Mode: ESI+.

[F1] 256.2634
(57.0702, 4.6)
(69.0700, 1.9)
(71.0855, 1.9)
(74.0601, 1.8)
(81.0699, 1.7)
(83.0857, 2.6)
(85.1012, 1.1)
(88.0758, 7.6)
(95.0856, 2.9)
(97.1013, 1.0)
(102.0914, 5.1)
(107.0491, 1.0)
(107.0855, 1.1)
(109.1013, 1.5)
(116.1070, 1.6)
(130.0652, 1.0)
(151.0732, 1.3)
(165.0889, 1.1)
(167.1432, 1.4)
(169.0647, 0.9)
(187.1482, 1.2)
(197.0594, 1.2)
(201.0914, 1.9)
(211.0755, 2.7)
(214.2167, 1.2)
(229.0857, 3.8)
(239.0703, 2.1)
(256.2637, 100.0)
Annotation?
Tentatively Palmitamide, CCCCCCCCCCCCCCCC(N)=O or a related isomer (C16H33NO, [M+H]+). Likely class: Fatty Acyls. Retention time: 8.0 min.
Ranked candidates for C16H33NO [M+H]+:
  0.56 Palmitamide, CCCCCCCCCCCCCCCC(N)=O
  0.44 something else
Peak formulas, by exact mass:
  57.0702 C4H9+
  69.0700 C5H9+
  71.0855 C5H11+
  74.0601 C3H8NO+
  81.0699 C6H9+
  83.0857 C6H11+
  85.1012 C6H13+
  88.0758 C4H10NO+
  95.0856 C7H11+
  97.1013 C7H13+
  102.0914 C5H12NO+
  107.0855 C8H11+
  109.1013 C8H13+
  116.1070 C6H14NO+
  214.2167 C13H28NO+
  256.2637 precursor

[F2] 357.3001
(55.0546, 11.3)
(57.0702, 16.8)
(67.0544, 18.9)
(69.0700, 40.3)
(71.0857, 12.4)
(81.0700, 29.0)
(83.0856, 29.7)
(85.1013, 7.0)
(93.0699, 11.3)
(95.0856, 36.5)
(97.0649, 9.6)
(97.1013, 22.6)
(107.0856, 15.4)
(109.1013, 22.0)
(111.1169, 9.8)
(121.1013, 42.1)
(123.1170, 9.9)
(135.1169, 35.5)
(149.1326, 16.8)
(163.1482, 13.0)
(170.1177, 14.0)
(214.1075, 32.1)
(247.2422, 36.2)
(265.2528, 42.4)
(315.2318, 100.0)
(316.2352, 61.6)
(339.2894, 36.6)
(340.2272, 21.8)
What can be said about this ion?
Ion formula C21H41O4+; adduct and structure open. Likely class: Glycerolipids. Retention time: 8.0 min.
Peak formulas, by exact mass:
  55.0546 C4H7+
  57.0702 C4H9+
  67.0544 C5H7+
  69.0700 C5H9+
  71.0857 C5H11+
  81.0700 C6H9+
  83.0856 C6H11+
  85.1013 C6H13+
  93.0699 C7H9+
  95.0856 C7H11+
  97.0649 C6H9O+
  97.1013 C7H13+
  107.0856 C8H11+
  109.1013 C8H13+
  111.1169 C8H15+
  123.1170 C9H15+
  135.1169 C10H15+
  149.1326 C11H17+
  163.1482 C12H19+
  247.2422 C18H31+
  265.2528 C18H33O+
  339.2894 C21H39O3+

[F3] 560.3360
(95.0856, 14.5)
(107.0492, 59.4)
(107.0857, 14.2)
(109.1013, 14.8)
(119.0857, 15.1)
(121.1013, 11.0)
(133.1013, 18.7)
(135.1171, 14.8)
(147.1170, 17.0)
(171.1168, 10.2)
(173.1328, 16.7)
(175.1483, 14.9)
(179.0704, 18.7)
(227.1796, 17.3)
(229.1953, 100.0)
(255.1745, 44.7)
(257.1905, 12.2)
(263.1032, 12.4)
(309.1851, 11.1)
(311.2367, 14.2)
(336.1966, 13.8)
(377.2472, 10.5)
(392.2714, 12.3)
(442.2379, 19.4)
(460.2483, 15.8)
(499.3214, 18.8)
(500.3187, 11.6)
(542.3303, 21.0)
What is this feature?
By mass alone: 173.1328 C13H17+, 171.1168 C13H15+, 147.1170 C11H15+, 135.1171 C10H15+, 133.1013 C10H13+, 119.0857 C9H11+, 109.1013 C8H13+, 107.0857 C8H11+, 107.0492 C7H7O+, 95.0856 C7H11+. Tentative formulas, best first: C35H46NO5+ (95% of fragment height). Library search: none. Retention time: 8.0 min.

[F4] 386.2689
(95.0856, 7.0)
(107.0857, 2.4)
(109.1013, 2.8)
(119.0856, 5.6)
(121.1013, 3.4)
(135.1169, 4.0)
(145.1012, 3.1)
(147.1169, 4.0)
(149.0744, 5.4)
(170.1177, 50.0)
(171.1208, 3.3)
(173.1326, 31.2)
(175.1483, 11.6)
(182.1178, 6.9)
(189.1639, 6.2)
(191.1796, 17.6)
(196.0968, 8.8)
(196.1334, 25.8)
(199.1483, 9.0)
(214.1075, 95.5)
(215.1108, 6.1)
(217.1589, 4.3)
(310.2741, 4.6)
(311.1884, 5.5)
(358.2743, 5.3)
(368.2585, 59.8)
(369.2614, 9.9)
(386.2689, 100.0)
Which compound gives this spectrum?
Ion C24H36NO3+, likely [M+H]+ of C24H35NO3; structure open. Retention time: 8.1 min.
Peak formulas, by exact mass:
  95.0856 C7H11+
  119.0856 C9H11+
  135.1169 C10H15+
  147.1169 C11H15+
  170.1177 C9H16NO2+
  173.1326 C13H17+
  175.1483 C13H19+
  182.1178 C10H16NO2+
  189.1639 C14H21+
  191.1796 C14H23+
  196.0968 C10H14NO3+
  196.1334 C11H18NO2+
  199.1483 C15H19+
  217.1589 C15H21O+
  358.2743 C23H36NO2+
  368.2585 C24H34NO2+
  386.2689 precursor

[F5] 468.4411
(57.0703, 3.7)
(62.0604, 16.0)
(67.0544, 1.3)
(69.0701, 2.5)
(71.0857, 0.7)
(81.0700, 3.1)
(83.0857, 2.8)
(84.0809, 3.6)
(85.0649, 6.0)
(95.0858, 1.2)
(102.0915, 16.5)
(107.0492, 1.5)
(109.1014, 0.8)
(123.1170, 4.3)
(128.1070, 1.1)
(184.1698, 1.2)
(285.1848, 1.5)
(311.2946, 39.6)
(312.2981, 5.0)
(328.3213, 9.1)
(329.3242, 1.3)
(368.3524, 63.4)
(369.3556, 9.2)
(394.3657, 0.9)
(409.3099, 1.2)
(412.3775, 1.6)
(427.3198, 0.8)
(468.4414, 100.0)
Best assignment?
[M+H]+ of C29H57NO3; probably CCCCCCCCCCCCCCCCCC(=O)OCCN1C(C)(C)CC(O)CC1(C)C or a near isomer. Likely class: Fatty Acyls. Retention time: 8.2 min.
Ranked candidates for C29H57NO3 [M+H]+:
  0.71 CCCCCCCCCCCCCCCCCC(=O)OCCN1C(C)(C)CC(O)CC1(C)C
  0.29 something else
Peak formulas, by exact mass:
  57.0703 C4H9+
  62.0604 C2H8NO+
  81.0700 C6H9+
  83.0857 C6H11+
  84.0809 C5H10N+
  85.0649 C5H9O+
  102.0915 C5H12NO+
  123.1170 C9H15+
  311.2946 C20H39O2+
  328.3213 C20H42NO2+
  368.3524 C23H46NO2+
  468.4414 precursor

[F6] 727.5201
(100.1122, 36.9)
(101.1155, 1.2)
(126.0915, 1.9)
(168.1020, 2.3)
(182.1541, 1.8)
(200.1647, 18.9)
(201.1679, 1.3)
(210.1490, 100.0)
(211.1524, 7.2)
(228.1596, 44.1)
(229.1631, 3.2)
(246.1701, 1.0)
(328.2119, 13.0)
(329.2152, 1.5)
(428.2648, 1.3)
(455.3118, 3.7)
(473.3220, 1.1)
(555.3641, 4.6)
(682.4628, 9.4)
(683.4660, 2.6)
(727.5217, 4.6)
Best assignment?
Best ion formula, uncertain: C38H71N4O9+. Retention time: 8.0 min.
Peak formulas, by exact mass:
  100.1122 C6H14N+
  200.1647 C11H22NO2+
  210.1490 C12H20NO2+
  228.1596 C12H22NO3+
  328.2119 C17H30NO5+
  555.3641 C29H51N2O8+
  682.4628 C36H64N3O9+
  727.5217 precursor

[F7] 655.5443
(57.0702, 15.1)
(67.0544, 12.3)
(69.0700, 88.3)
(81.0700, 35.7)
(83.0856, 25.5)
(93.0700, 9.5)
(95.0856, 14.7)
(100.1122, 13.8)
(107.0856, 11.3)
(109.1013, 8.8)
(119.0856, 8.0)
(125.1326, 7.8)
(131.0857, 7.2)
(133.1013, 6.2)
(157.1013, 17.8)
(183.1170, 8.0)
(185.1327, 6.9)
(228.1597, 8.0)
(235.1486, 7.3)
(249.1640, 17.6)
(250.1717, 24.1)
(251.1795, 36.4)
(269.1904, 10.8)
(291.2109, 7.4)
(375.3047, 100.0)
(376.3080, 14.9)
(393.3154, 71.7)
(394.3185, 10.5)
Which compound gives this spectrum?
By mass alone: 157.1013 C12H13+, 133.1013 C10H13+, 131.0857 C10H11+, 125.1326 C9H17+, 119.0856 C9H11+, 109.1013 C8H13+, 107.0856 C8H11+, 100.1122 C6H14N+, 95.0856 C7H11+, 93.0700 C7H9+, 83.0856 C6H11+, 81.0700 C6H9+, 69.0700 C5H9+, 67.0544 C5H7+, 57.0702 C4H9+. Formula: undetermined. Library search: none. Retention time: 8.0 min.

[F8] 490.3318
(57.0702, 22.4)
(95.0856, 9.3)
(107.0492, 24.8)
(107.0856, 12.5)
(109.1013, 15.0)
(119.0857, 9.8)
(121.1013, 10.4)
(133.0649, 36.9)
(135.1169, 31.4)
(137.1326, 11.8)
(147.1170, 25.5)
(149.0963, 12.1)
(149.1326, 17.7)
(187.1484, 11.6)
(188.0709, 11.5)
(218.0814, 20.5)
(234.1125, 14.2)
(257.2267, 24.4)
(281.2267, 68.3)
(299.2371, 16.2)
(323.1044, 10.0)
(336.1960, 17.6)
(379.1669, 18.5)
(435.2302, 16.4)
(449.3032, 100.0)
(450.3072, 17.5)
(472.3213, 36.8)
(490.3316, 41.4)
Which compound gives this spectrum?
Precursor loses H2O to 472.3213. By mass alone: 149.1326 C11H17+, 149.0963 C10H13O+, 147.1170 C11H15+, 137.1326 C10H17+, 135.1169 C10H15+, 119.0857 C9H11+, 109.1013 C8H13+, 107.0856 C8H11+, 107.0492 C7H7O+, 95.0856 C7H11+, 57.0702 C4H9+. Formula: undetermined. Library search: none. Retention time: 8.0 min.

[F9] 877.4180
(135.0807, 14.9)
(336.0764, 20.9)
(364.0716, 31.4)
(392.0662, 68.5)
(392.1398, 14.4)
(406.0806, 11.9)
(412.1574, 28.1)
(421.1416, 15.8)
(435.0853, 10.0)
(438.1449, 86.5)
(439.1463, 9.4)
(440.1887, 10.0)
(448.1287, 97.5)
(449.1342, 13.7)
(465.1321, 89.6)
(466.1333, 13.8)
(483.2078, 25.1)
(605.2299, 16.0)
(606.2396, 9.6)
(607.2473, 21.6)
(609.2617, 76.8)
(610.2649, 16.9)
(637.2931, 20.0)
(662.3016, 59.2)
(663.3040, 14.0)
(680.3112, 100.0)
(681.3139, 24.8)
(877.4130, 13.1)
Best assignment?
By mass alone: 135.0807 C9H11O+. Formula: undetermined. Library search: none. Retention time: 8.1 min.

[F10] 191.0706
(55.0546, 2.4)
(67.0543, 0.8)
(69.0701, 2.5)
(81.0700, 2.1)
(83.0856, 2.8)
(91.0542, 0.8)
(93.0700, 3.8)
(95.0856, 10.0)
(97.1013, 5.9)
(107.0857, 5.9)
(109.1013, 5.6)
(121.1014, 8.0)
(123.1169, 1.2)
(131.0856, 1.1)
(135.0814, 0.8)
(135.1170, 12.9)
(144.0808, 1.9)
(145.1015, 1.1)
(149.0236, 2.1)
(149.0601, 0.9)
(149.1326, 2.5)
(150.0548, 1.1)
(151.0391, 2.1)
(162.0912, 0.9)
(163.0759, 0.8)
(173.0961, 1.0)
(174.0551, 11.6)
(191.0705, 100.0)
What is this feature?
Best ion formula, uncertain: C11H11O3+. May be an in-source fragment. Retention time: 8.1 min.

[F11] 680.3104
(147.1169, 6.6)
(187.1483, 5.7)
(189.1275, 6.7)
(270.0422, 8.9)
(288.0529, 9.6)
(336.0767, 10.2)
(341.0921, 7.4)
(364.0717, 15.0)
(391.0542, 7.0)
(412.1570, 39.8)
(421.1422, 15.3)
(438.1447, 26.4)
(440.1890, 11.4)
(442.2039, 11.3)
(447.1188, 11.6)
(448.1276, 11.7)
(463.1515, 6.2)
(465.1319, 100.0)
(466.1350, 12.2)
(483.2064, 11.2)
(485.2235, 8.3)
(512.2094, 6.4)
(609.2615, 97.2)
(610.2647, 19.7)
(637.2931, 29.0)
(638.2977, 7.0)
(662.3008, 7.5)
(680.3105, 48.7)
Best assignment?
By mass alone: 147.1169 C11H15+. Formula: undetermined. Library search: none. Retention time: 8.0 min.

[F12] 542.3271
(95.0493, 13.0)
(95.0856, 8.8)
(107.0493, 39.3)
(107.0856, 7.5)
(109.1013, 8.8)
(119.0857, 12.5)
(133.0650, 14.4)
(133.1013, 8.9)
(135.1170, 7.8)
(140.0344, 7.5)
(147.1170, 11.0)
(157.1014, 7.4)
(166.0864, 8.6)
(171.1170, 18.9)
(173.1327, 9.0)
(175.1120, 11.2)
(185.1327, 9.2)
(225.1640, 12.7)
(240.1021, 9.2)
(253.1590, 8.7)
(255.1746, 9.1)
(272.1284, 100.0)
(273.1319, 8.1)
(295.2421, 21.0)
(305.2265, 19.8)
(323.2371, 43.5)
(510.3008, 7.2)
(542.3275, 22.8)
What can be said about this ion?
Best ion formula, uncertain: C35H44NO4+. Retention time: 8.1 min.
Peak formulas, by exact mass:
  95.0493 C6H7O+
  95.0856 C7H11+
  107.0493 C7H7O+
  107.0856 C8H11+
  109.1013 C8H13+
  119.0857 C9H11+
  133.0650 C9H9O+
  133.1013 C10H13+
  135.1170 C10H15+
  140.0344 C6H6NO3+
  147.1170 C11H15+
  157.1014 C12H13+
  166.0864 C9H12NO2+
  171.1170 C13H15+
  173.1327 C13H17+
  175.1120 C12H15O+
  185.1327 C14H17+
  225.1640 C17H21+
  240.1021 C15H14NO2+
  253.1590 C18H21O+
  255.1746 C18H23O+
  272.1284 C16H18NO3+
  295.2421 C22H31+
  305.2265 C23H29+
  323.2371 C23H31O+
  510.3008 C34H40NO3+
  542.3275 precursor

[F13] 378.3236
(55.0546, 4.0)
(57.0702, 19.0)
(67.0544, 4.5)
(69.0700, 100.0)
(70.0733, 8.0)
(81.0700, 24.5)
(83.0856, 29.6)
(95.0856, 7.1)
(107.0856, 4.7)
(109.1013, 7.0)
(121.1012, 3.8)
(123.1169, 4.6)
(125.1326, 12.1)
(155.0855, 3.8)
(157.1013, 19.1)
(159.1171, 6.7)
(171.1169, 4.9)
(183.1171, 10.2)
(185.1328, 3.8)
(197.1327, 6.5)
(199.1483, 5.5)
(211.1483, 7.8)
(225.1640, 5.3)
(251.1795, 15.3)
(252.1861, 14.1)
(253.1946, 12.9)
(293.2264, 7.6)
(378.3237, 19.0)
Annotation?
By mass alone: 159.1171 C12H15+, 157.1013 C12H13+, 125.1326 C9H17+, 109.1013 C8H13+, 95.0856 C7H11+, 83.0856 C6H11+, 81.0700 C6H9+, 69.0700 C5H9+, 57.0702 C4H9+. Formula: undetermined. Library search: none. Retention time: 8.0 min.

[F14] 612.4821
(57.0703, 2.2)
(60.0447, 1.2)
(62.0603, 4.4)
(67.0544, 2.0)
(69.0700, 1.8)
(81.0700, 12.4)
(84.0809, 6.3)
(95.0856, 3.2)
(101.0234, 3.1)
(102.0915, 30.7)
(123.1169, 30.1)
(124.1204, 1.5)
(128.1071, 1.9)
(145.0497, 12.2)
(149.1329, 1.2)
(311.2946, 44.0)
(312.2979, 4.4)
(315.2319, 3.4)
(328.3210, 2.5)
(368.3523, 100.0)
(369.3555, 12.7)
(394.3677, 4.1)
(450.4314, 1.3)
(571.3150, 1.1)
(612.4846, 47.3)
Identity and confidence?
Best ion formula, uncertain: C35H66NO7+. Retention time: 8.1 min.
Ranked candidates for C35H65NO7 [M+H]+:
  0.20 CCCCCCCCCCCCCCCCCC(=O)OCCN1C(C)(C)CC(OC(=O)CCC(=O)OCCO)CC1(C)C (in silico)
  0.80 something else
Peak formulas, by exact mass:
  62.0603 C2H8NO+
  81.0700 C6H9+
  84.0809 C5H10N+
  102.0915 C5H12NO+
  123.1169 C9H15+
  145.0497 C6H9O4+
  311.2946 C20H39O2+
  368.3523 C23H46NO2+
  394.3677 C25H48NO2+
  612.4846 precursor

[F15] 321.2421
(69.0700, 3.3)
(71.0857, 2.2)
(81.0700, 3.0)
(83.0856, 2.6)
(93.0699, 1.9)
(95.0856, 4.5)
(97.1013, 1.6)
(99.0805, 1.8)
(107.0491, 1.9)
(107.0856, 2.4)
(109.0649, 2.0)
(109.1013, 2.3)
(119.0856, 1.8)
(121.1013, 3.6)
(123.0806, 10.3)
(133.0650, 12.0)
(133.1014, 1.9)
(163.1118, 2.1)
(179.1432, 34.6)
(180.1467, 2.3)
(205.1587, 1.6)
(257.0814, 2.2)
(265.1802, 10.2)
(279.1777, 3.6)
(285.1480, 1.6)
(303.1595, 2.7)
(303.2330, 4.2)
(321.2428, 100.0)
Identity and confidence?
A weak lead: FA 20:4;O, C20H32O3, [M+H]+. Retention time: 8.0 min.
Peak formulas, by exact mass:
  69.0700 C5H9+
  71.0857 C5H11+
  81.0700 C6H9+
  83.0856 C6H11+
  93.0699 C7H9+
  95.0856 C7H11+
  97.1013 C7H13+
  99.0805 C6H11O+
  107.0491 C7H7O+
  107.0856 C8H11+
  109.0649 C7H9O+
  109.1013 C8H13+
  119.0856 C9H11+
  123.0806 C8H11O+
  133.0650 C9H9O+
  133.1014 C10H13+
  163.1118 C11H15O+
  179.1432 C12H19O+
  205.1587 C14H21O+
  265.1802 C16H25O3+
  303.2330 C20H31O2+
  321.2428 precursor

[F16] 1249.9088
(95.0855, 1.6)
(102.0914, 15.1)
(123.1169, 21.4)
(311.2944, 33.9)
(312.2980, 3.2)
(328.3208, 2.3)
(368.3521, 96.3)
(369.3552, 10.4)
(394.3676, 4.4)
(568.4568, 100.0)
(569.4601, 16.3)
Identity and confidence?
By mass alone: 123.1169 C9H15+, 102.0914 C5H12NO+. Formula: undetermined. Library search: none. Retention time: 8.1 min.

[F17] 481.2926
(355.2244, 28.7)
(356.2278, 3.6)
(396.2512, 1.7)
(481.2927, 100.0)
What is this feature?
Ion C28H42NaO5+, likely [M+Na]+ of C28H42O5; structure open. Likely class: Prenol lipids. Retention time: 8.1 min.
Ranked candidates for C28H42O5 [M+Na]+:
  0.30 Chaxine B, CC(C)C(C)C=CC(C)C1CCC2C(=CC(=O)OC3(C)CCC(O)CC3=O)C(=O)CCC21C
  0.05 CC(C)C(C)C=CC(C)C1CCC2C(=CC(=O)OC3CCC(C)(O)C(=O)C3)C(=O)CCC21C
  0.65 something else
Peak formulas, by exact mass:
  355.2244 C21H32NaO3+
  481.2927 precursor

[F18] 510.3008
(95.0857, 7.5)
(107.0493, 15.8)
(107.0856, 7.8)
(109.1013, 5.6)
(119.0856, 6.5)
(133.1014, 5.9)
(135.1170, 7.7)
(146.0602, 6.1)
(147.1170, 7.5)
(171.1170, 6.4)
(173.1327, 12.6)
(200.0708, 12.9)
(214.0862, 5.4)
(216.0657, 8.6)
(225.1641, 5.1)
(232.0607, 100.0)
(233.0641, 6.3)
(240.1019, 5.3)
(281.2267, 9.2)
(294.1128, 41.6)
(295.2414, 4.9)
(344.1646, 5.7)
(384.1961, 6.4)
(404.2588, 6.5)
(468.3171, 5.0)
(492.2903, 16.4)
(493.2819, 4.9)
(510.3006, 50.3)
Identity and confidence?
Precursor loses H2O to 492.2903. By mass alone: 173.1327 C13H17+, 171.1170 C13H15+, 147.1170 C11H15+, 135.1170 C10H15+, 133.1014 C10H13+, 119.0856 C9H11+, 109.1013 C8H13+, 107.0856 C8H11+, 107.0493 C7H7O+, 95.0857 C7H11+. Tentative formulas, best first: C26H44N3O5S+ (96% of fragment height). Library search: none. Retention time: 8.1 min.

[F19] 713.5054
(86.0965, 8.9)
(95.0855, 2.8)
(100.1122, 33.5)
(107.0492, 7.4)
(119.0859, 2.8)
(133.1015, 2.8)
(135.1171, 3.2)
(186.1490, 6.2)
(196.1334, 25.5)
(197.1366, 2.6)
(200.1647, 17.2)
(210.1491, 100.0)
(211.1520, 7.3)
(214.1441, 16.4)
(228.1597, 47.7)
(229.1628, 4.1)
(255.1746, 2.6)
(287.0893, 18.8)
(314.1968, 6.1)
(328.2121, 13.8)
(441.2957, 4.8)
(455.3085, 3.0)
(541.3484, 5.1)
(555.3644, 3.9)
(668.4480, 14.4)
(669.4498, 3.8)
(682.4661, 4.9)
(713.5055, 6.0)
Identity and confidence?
Precursor loses C2H7N to 668.4480. Tentative formulas, best first: C37H69N4O9+ (91% of fragment height). Under C37H69N4O9+: assigned ions: 682.4661 C36H64N3O9+, 668.4480 C35H62N3O9+, 541.3484 C28H49N2O8+, 441.2957 C23H41N2O6+, 328.2121 C17H30NO5+, 314.1968 C16H28NO5+, 228.1597 C12H22NO3+, 214.1441 C11H20NO3+, 210.1491 C12H20NO2+, 200.1647 C11H22NO2+, 196.1334 C11H18NO2+, 186.1490 C10H20NO2+, 107.0492 C7H7O+, 100.1122 C6H14N+, 86.0965 C5H12N+. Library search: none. Retention time: 8.0 min.

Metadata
Organism or sample type: Alternaria
Acquired on: Q Exactive
Run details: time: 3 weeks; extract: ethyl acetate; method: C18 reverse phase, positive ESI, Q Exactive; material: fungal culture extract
Dataset: Chemical and Genetic Fungal Diversity
